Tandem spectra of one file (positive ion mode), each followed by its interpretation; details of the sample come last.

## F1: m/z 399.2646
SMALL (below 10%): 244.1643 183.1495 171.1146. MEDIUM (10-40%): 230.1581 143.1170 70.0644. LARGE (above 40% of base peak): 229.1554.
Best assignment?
[M+H]+ of C19H34N4O5; a weak lead is CCC(C)C(NC(=O)C1CCCN1C(=O)C(NC(=O)C(C)N)C(C)C)C(=O)O or something close to it. (p = 0.52). RT 2.5 min.
Annotated peaks: 229.1554 C11H21N2O3+; 183.1495 C10H19N2O+; 143.1170 C7H15N2O+; 70.0644 C4H8N+
Chance of each structure for C19H34N4O5 [M+H]+: CCC(C)C(NC(=O)C1CCCN1C(=O)C(NC(=O)C(C)N)C(C)C)C(=O)O 36%; CC(C)CC(NC(=O)C1CCCN1C(=O)C(NC(=O)C(C)N)C(C)C)C(=O)O (in silico) 3%; other 61%

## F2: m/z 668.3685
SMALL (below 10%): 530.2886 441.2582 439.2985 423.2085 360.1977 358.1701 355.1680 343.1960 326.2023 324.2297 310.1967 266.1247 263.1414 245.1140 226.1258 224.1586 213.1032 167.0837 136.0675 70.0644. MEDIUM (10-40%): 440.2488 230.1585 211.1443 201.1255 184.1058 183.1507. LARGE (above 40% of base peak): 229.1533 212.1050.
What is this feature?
Ion formula probably C30H50N7O10+. This scan alone may not settle the call. (p = 0.67). RT 2.8 min.
Annotated peaks: 326.2023 C11H28N5O6+; 229.1533 C11H21N2O3+; 224.1586 C8H22N3O4+; 213.1032 C13H13N2O+; 211.1443 C11H19N2O2+; 183.1507 C10H19N2O+; 167.0837 C13H11+; 70.0644 C4H8N+

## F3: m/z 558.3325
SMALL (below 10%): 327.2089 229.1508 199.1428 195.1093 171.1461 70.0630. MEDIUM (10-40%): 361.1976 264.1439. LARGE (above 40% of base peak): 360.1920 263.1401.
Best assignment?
[M+H]+ of C29H43N5O6; probably CC(C)C(N)C(=O)NC(C(=O)N1CCCC1C(=O)N1CCCC1C(=O)NC(Cc1ccccc1)C(=O)O)C(C)C or a near isomer. (p = 0.78). RT 2.8 min.
Annotated peaks: 327.2089 C20H27N2O2+; 199.1428 C10H19N2O2+; 195.1093 C5H15N4O4+
Chance of each structure for C29H43N5O6 [M+H]+: CC(C)C(N)C(=O)NC(C(=O)N1CCCC1C(=O)N1CCCC1C(=O)NC(Cc1ccccc1)C(=O)O)C(C)C 78%; other 22%

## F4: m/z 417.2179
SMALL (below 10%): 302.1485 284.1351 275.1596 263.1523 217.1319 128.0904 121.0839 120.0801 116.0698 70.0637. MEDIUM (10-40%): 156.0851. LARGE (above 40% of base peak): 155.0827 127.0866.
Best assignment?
Ion formula probably C21H29N4O5+. This scan alone may not settle the call. (p = 0.62). RT 2.7 min.
Annotated peaks: 155.0827 C7H11N2O2+; 127.0866 C6H11N2O+; 120.0801 C8H10N+; 116.0698 C5H10NO2+; 70.0637 C4H8N+

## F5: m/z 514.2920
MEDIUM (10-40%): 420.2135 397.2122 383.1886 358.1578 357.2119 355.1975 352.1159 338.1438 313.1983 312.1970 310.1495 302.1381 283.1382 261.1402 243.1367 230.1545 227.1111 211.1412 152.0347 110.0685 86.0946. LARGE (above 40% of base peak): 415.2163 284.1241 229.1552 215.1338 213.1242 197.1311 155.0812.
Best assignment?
Ion C23H40N5O8+, likely [M+H]+ of C23H39N5O8; structure open. This scan alone may not settle the call. (p = 0.85). RT 2.5 min.
Annotated peaks: 415.2163 C18H31N4O7+; 383.1886 C17H27N4O6+; 358.1578 C15H24N3O7+; 357.2119 C16H29N4O5+; 338.1438 C14H20N5O5+; 312.1970 C20H26NO2+; 302.1381 C12H20N3O6+; 284.1241 C12H18N3O5+; 261.1402 C18H17N2+; 230.1545 C15H20NO+; 229.1552 C11H21N2O3+; 213.1242 C10H17N2O3+; 211.1412 C6H19N4O4+; 197.1311 C15H17+; 155.0812 C7H11N2O2+; 152.0347 C7H6NO3+; 86.0946 C5H12N+

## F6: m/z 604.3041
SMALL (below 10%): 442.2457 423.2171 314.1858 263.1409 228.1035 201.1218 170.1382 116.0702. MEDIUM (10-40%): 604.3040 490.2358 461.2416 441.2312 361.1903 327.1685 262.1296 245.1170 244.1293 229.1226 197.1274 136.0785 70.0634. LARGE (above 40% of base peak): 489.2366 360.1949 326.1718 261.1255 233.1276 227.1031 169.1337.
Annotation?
Ion C29H42N5O9+, likely [M+H]+ of C29H41N5O9; structure open. This scan alone may not settle the call. (p = 0.75). RT 2.5 min.
Annotated peaks: 604.3040 C29H42N5O9+ precursor; 490.2358 C28H32N3O5+; 489.2366 C24H33N4O7+; 442.2457 C23H32N5O4+; 245.1170 C15H17O3+; 244.1293 C10H18N3O4+; 233.1276 C13H17N2O2+; 229.1226 C15H17O2+; 227.1031 C10H15N2O4+; 197.1274 C10H17N2O2+; 169.1337 C9H17N2O+; 116.0702 C5H10NO2+; 70.0634 C4H8N+
Chance of each structure for C29H41N5O9 [M+H]+: beta-casochemotide-1, CC(C)C(NC(=O)C1CCCN1C(=O)C(N)Cc1ccc(O)cc1)C(=O)NC(CCC(=O)O)C(=O)N1CCCC1C(=O)O 33%; other 67%

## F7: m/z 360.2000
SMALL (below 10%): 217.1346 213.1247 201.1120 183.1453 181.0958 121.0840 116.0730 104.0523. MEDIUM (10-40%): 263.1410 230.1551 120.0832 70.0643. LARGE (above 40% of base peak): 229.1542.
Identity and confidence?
Ion C16H30N3O4S+, likely [M+H]+ of C16H29N3O4S; structure open. (p = 0.88). RT 2.5 min.
Annotated peaks: 229.1542 C11H21N2O3+; 213.1247 C10H17N2O3+; 181.0958 C9H13N2O2+; 120.0832 C5H14NS+; 104.0523 C4H10NS+; 70.0643 C4H8N+
Chance of each structure for C16H29N3O4S [M+H]+: Met-Pro-Ile, CCC(C)C(NC(=O)C1CCCN1C(=O)C(N)CCSC)C(=O)O 26%; Met-Pro-Leu, CSCCC(N)C(=O)N1CCCC1C(=O)NC(CC(C)C)C(=O)O 21%; other 53%

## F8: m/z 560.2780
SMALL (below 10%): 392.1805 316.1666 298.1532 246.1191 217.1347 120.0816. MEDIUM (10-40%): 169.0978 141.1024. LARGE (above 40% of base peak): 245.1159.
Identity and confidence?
[M+H]+ of C27H37N5O8; probably CC(N)C(=O)N1CCCC1C(=O)NC(Cc1ccccc1)C(=O)N1CCCC1C(=O)NC(CCC(=O)O)C(=O)O or a near isomer. (p = 0.77). RT 2.6 min.
Annotated peaks: 217.1347 C13H17N2O+; 169.0978 C8H13N2O2+; 141.1024 C7H13N2O+; 120.0816 C8H10N+
Chance of each structure for C27H37N5O8 [M+H]+: CC(N)C(=O)N1CCCC1C(=O)NC(Cc1ccccc1)C(=O)N1CCCC1C(=O)NC(CCC(=O)O)C(=O)O 77%; other 23%

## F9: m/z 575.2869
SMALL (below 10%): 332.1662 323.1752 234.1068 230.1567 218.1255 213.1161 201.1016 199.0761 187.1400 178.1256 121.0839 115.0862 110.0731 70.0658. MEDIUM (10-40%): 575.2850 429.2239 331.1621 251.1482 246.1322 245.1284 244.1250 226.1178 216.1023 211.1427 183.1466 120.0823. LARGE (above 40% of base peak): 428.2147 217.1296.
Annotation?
[M+H]+ of C27H38N6O8; a weak lead is NC(=O)CCC(NC(=O)C1CCCN1C(=O)C1CCCN1C(=O)C(N)Cc1ccccc1)C(=O)NC(CO)C(=O)O or something close to it. Likely class: Polypeptides. This scan alone may not settle the call. (p = 0.70). RT 2.4 min.
Annotated peaks: 575.2850 C27H39N6O8+ precursor; 429.2239 C21H29N6O4+; 245.1284 C14H17N2O2+; 244.1250 C5H18N5O6+; 234.1068 C8H16N3O5+; 226.1178 C10H16N3O3+; 218.1255 C7H16N5O3+; 217.1296 C8H17N4O3+; 216.1023 C13H14NO2+; 201.1016 C12H13N2O+; 120.0823 C8H10N+; 115.0862 C5H11N2O+; 70.0658 C4H8N+
Chance of each structure for C27H38N6O8 [M+H]+: NC(=O)CCC(NC(=O)C1CCCN1C(=O)C1CCCN1C(=O)C(N)Cc1ccccc1)C(=O)NC(CO)C(=O)O 70%; other 30%

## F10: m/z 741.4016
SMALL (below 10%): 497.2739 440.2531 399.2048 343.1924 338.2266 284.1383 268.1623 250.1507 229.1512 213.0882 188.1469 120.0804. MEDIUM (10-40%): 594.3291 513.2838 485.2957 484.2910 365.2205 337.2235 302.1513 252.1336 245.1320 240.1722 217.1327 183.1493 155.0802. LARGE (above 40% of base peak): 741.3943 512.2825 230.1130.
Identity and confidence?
[M+H]+ of C36H52N8O9; a weak lead is CCC(C)C(NC(=O)C1CCCN1C(=O)CNC(=O)C1CCCN1C(=O)C(N)Cc1ccccc1)C(=O)N1CCCC1C(=O)NC(CC(N)=O)C(=O)O or something close to it. (p = 0.64). RT 2.7 min.
Annotated peaks: 741.3943 C36H53N8O9+ precursor; 252.1336 C12H18N3O3+; 250.1507 C8H20N5O4+; 217.1327 C13H17N2O+; 183.1493 C10H19N2O+; 120.0804 C8H10N+
Chance of each structure for C36H52N8O9 [M+H]+: CCC(C)C(NC(=O)C1CCCN1C(=O)CNC(=O)C1CCCN1C(=O)C(N)Cc1ccccc1)C(=O)N1CCCC1C(=O)NC(CC(N)=O)C(=O)O 64%; CC(C)CC(NC(=O)C1CCCN1C(=O)CNC(=O)C1CCCN1C(=O)C(N)Cc1ccccc1)C(=O)N1CCCC1C(=O)NC(CC(N)=O)C(=O)O (in silico) 3%; other 33%

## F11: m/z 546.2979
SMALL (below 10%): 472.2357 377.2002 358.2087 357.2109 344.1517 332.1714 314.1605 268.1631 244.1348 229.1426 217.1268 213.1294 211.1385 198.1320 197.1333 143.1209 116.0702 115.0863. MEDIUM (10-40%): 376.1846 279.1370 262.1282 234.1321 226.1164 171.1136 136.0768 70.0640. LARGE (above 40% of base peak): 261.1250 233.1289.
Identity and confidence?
[M+H]+ of C27H39N5O7; a weak lead is CC(N)C(=O)NC(C(=O)N1CCCC1C(=O)NC(Cc1ccc(O)cc1)C(=O)N1CCCC1C(=O)O)C(C)C or something close to it. (p = 0.60). RT 2.6 min.
Annotated peaks: 357.2109 C16H29N4O5+; 344.1517 C19H22NO5+; 244.1348 C15H18NO2+; 233.1289 C13H17N2O2+; 213.1294 C15H17O+; 211.1385 C6H19N4O4+; 197.1333 C15H17+; 171.1136 C8H15N2O2+; 136.0768 C8H10NO+; 116.0702 C5H10NO2+; 115.0863 C5H11N2O+; 70.0640 C4H8N+
Chance of each structure for C27H39N5O7 [M+H]+: CC(N)C(=O)NC(C(=O)N1CCCC1C(=O)NC(Cc1ccc(O)cc1)C(=O)N1CCCC1C(=O)O)C(C)C 60%; other 40%

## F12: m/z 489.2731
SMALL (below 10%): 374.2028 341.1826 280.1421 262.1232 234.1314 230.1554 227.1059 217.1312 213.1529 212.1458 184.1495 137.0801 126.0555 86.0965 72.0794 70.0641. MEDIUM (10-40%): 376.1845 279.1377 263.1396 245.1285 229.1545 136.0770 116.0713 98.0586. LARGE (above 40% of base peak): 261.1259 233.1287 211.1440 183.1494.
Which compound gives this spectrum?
[M+H]+ of C25H36N4O6; a weak lead is CC(C)CC(N)C(=O)N1CCCC1C(=O)NC(Cc1ccc(O)cc1)C(=O)N1CCCC1C(=O)O or something close to it. (p = 0.52). RT 2.6 min.
Annotated peaks: 376.1845 C19H26N3O5+; 279.1377 C19H19O2+; 263.1396 C14H19N2O3+; 262.1232 C18H16NO+; 245.1285 C14H17N2O2+; 233.1287 C13H17N2O2+; 229.1545 C11H21N2O3+; 227.1059 C15H15O2+; 211.1440 C11H19N2O2+; 183.1494 C10H19N2O+; 136.0770 C8H10NO+; 126.0555 C6H8NO2+; 116.0713 C5H10NO2+; 86.0965 C5H12N+; 72.0794 C4H10N+; 70.0641 C4H8N+
Chance of each structure for C25H36N4O6 [M+H]+: CC(C)CC(N)C(=O)N1CCCC1C(=O)NC(Cc1ccc(O)cc1)C(=O)N1CCCC1C(=O)O 34%; CCC(C)C(N)C(=O)N1CCCC1C(=O)NC(Cc1ccc(O)cc1)C(=O)N1CCCC1C(=O)O (in silico) 6%; other 60%

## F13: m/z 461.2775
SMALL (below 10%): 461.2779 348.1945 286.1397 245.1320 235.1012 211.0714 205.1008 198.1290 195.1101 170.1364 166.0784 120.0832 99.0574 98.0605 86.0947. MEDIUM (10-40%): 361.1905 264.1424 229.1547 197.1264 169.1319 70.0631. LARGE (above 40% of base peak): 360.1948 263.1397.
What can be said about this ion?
Ion formula probably C22H38N4NaO5+. This ion alone may not settle the call. (p = 0.56). RT 2.7 min.
Annotated peaks: 461.2779 C22H38N4NaO5+ precursor; 360.1948 C19H26N3O4+

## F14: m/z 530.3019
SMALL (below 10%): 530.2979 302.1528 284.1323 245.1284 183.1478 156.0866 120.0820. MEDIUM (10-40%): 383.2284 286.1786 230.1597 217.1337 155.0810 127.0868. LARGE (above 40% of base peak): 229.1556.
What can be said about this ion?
[M+H]+ of C27H39N5O6; a weak lead is CCC(C)C(NC(=O)C1CCCN1C(=O)CNC(=O)C1CCCN1C(=O)C(N)Cc1ccccc1)C(=O)O or something close to it. Likely class: Polypeptides. (p = 0.52). RT 2.8 min.
Annotated peaks: 530.2979 C27H40N5O6+ precursor; 302.1528 C16H20N3O3+; 284.1323 C11H18N5O4+; 245.1284 C14H17N2O2+; 229.1556 C11H21N2O3+; 217.1337 C13H17N2O+; 155.0810 C7H11N2O2+; 127.0868 C6H11N2O+; 120.0820 C8H10N+
Chance of each structure for C27H39N5O6 [M+H]+: CCC(C)C(NC(=O)C1CCCN1C(=O)CNC(=O)C1CCCN1C(=O)C(N)Cc1ccccc1)C(=O)O 36%; CC(C)CC(NC(=O)C1CCCN1C(=O)CNC(=O)C1CCCN1C(=O)C(N)Cc1ccccc1)C(=O)O (in silico) 8%; CCC(C)C(NC(=O)C1CCCN1C(=O)C(Cc1ccccc1)NC(=O)C1CCCN1C(=O)CN)C(=O)O 4%; other 52%

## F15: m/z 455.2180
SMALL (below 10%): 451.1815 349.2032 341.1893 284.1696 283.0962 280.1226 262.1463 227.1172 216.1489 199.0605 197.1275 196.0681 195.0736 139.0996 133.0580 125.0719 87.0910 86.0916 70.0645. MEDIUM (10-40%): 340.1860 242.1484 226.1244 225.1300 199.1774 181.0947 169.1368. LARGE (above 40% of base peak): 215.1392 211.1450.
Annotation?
Ion formula probably C20H31N4O8+. This scan alone may not settle the call. (p = 0.73). RT 2.4 min.
Annotated peaks: 340.1860 C16H26N3O5+; 284.1696 C11H26NO7+; 283.0962 C17H15O4+; 242.1484 C11H20N3O3+; 227.1172 C14H15N2O+; 226.1244 C15H16NO+; 225.1300 C16H17O+; 216.1489 C13H18N3+; 215.1392 C10H19N2O3+; 211.1450 C11H19N2O2+; 197.1275 C10H17N2O2+; 195.0736 C4H11N4O5+; 125.0719 C6H9N2O+; 87.0910 C4H11N2+; 70.0645 C4H8N+
Chance of each structure for C20H30N4O8 [M+H]+: CC(C)C(NC(=O)C1CCCN1C(=O)C(CCC(=O)O)NC(=O)C1CCC(=O)N1)C(=O)O (in silico) 14%; other 86%

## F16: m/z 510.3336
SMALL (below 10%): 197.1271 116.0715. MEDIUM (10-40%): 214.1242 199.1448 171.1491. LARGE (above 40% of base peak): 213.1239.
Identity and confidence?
[M+H]+ of C25H43N5O6; probably CC(C)C(N)C(=O)NC(C(=O)NC(C(=O)N1CCCC1C(=O)N1CCCC1C(=O)O)C(C)C)C(C)C or a near isomer. (p = 0.76). RT 2.5 min.
Annotated peaks: 213.1239 C10H17N2O3+; 199.1448 C10H19N2O2+; 171.1491 C9H19N2O+; 116.0715 C5H10NO2+
Chance of each structure for C25H43N5O6 [M+H]+: CC(C)C(N)C(=O)NC(C(=O)NC(C(=O)N1CCCC1C(=O)N1CCCC1C(=O)O)C(C)C)C(C)C 76%; other 24%

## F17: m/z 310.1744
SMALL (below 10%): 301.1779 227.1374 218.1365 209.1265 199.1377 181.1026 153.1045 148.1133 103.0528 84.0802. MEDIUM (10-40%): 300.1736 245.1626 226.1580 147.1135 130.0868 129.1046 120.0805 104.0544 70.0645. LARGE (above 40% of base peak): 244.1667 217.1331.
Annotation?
Ion formula probably C15H24N3O4+. The call may need more than this one scan. (p = 0.65). RT 2.5 min.
Annotated peaks: 244.1667 C11H22N3O3+; 227.1374 C11H19N2O3+; 217.1331 C13H17N2O+; 209.1265 C11H17N2O2+; 181.1026 C14H13+; 148.1133 C10H14N+; 147.1135 C6H15N2O2+; 130.0868 C6H12NO2+; 120.0805 C8H10N+; 84.0802 C5H10N+; 70.0645 C4H8N+
Chance of each structure for C15H23N3O4 [M+H]+: Pro-Pro-Pro, O=C(O)C1CCCN1C(=O)C1CCCN1C(=O)C1CCCN1 35%; other 65%

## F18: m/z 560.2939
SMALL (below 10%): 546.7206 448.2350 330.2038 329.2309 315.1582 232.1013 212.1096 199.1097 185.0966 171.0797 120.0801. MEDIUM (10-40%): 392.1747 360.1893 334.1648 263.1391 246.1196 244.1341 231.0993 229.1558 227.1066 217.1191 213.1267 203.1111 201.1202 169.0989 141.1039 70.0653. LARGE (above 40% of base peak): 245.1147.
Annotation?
Ion C24H42N5O10+, likely [M+H]+ of C24H41N5O10; structure open. This scan alone may not settle the call. (p = 0.92). RT 2.5 min.
Annotated peaks: 448.2350 C18H34N5O8+; 392.1747 C14H26N5O8+; 315.1582 C14H23N2O6+; 263.1391 C14H19N2O3+; 244.1341 C15H18NO2+; 229.1558 C11H21N2O3+; 227.1066 C15H15O2+; 217.1191 C9H17N2O4+; 213.1267 C15H17O+; 185.0966 C13H13O+; 171.0797 C12H11O+; 169.0989 C8H13N2O2+; 141.1039 C7H13N2O+; 120.0801 C8H10N+; 70.0653 C4H8N+
Chance of each structure for C24H41N5O10 [M+H]+: CCC(C)C(NC(=O)C(CCC(=O)O)NC(=O)C(N)C(C)O)C(=O)N1CCCC1C(=O)NC(C(=O)O)C(C)O (in silico) 11%; CC(C)CC(NC(=O)C(CCC(=O)O)NC(=O)C(N)C(C)O)C(=O)N1CCCC1C(=O)NC(C(=O)O)C(C)O (in silico) 7%; other 82%

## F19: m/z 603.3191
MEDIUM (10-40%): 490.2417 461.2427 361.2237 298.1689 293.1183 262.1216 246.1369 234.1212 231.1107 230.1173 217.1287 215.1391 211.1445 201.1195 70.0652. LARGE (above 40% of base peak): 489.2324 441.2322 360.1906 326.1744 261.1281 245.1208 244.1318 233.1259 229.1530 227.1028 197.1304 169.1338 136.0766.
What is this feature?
Ion C29H43N6O8+, likely [M+H]+ of C29H42N6O8; structure open. (p = 0.73). RT 2.5 min.
Annotated peaks: 489.2324 C24H33N4O7+; 246.1369 C12H16N5O+; 230.1173 C14H16NO2+; 229.1530 C11H21N2O3+; 217.1287 C8H17N4O3+; 215.1391 C10H19N2O3+; 211.1445 C11H19N2O2+; 169.1338 C9H17N2O+; 136.0766 C8H10NO+; 70.0652 C4H8N+

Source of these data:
Sample origin: Pseudomonas aeruginosa
MS platform: microTOF LC
Study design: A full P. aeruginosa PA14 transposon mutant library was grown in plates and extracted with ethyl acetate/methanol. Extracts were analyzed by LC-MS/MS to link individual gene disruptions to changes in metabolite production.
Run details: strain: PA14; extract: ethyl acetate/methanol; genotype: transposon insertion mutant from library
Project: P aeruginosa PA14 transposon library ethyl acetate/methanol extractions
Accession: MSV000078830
